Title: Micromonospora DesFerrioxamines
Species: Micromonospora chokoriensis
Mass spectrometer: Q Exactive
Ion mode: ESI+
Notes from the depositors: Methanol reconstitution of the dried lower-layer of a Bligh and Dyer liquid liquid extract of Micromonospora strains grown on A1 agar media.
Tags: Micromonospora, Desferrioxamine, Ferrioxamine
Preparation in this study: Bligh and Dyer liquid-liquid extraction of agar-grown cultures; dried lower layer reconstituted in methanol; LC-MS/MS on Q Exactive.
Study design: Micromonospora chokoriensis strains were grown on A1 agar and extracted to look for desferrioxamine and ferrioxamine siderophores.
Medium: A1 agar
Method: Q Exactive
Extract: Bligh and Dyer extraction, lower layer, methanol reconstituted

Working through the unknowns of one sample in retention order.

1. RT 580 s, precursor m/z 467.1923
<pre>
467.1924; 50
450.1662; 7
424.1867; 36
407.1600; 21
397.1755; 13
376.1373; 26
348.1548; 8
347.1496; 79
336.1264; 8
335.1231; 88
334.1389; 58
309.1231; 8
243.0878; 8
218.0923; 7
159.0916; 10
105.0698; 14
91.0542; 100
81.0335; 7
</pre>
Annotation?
Ion formula probably C24H27N4O6+. (p = 0.65).
Peaks: 467.1924 C24H27N4O6+ precursor; 450.1662 C24H24N3O6+ loss of NH3; 424.1867 C23H26N3O5+ loss of HNCO; 407.1600 C23H23N2O5+ loss of CH4N2O; 397.1755 C22H25N2O5+ loss of C2H2N2O; 376.1373 C17H20N4O6+•; 335.1231 C16H19N2O6+; 334.1389 C16H20N3O5+; 309.1231 C18H17N2O3+; 243.0878 C12H11N4O2+; 218.0923 C11H12N3O2+; 159.0916 C10H11N2+; 105.0698 C8H9+; 91.0542 C7H7+; 81.0335 C5H5O+

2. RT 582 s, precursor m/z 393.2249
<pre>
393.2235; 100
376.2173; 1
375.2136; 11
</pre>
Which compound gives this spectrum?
Tentatively 6-keto-PGF1a, CCCCCC(O)C=CC1C(O)CC(O)C1CC(=O)CCCCC(=O)O (C20H34O6, [M+Na]+). (p = 0.65).
Peaks: 393.2235 C20H34NaO6+ precursor; 375.2136 C20H32NaO5+ loss of H2O
Candidates for C20H34O6 [M+Na]+, with the chance of each: 0.65 6-keto-PGF1a, CCCCCC(O)C=CC1C(O)CC(O)C1CC(=O)CCCCC(=O)O; 0.12 TXB2, CCCCCC(O)C=CC1OC(O)CC(O)C1CC=CCCCC(=O)O; 0.06 19R-Hydroxy-PGE1, CC(O)CCCC(O)C=CC1C(O)CC(=O)C1CCCCCCC(=O)O; 0.17 not listed

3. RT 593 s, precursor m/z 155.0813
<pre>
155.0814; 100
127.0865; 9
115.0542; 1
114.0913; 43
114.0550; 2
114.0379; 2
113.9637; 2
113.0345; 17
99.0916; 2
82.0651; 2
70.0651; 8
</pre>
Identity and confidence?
Composition C7H11N2O2+; not identified further.

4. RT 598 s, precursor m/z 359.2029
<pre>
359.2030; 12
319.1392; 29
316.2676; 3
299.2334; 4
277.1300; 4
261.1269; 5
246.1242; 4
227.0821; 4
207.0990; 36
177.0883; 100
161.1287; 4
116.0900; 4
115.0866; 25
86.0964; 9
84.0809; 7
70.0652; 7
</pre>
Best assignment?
Composition C14H27N6O5+; not identified further. Class: Organonitrogen compounds. A better scan would help confirm this. (p = 0.94).
Peaks: 359.2030 C14H27N6O5+ precursor; 277.1300 C13H17N4O3+ loss of CH10N2O2; 246.1242 C13H16N3O2+; 177.0883 C7H9N6+; 115.0866 C5H11N2O+; 86.0964 C5H12N+; 84.0809 C5H10N+; 70.0652 C4H8N+
Candidates for C14H28N6O6 [M+H-H2O]+, with the chance of each: 0.30 COCN(CO)c1nc(N(COC)COC)nc(N(COC)COC)n1; 0.70 not listed

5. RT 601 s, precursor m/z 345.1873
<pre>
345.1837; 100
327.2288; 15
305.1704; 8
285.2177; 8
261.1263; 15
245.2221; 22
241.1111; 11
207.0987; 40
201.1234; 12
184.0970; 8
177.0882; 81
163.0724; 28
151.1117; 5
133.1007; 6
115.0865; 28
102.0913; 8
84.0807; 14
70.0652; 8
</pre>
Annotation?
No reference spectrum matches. No formula scored well. By mass alone: 151.1117 C10H15O+, 133.1007 C10H13+, 115.0865 C5H11N2O+, 102.0913 C5H12NO+, 84.0807 C5H10N+, 70.0652 C4H8N+. Commonly read as 84.0807 (lysine or pipecolate immonium), though other structures fit.

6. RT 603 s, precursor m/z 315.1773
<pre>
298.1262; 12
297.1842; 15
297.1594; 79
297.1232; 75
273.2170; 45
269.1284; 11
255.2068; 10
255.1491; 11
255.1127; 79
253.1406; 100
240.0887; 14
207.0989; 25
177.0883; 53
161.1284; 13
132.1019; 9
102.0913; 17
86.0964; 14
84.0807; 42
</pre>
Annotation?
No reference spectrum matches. No formula scored well. By mass alone: 161.1284 C7H17N2O2+, 132.1019 C6H14NO2+, 102.0913 C5H12NO+, 86.0964 C5H12N+, 84.0807 C5H10N+. Commonly read as 84.0807 (lysine or pipecolate immonium), though other structures fit.

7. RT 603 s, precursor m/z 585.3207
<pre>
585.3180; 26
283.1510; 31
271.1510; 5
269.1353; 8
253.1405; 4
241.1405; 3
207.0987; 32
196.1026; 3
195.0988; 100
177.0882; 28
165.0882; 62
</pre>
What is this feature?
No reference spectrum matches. No formula scored well.

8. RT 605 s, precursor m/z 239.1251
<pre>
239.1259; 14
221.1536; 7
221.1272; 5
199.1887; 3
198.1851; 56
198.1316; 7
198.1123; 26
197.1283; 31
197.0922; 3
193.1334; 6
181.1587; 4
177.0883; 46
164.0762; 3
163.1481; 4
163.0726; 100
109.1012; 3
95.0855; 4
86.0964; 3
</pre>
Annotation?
Ion formula probably C11H20NaO4+. The call may need more than this one scan. (p = 0.74).
Peaks: 239.1259 C11H20NaO4+ precursor; 177.0883 C9H14NaO2+ loss of C2H6O2; 163.0726 C8H12NaO2+ loss of C3H8O2
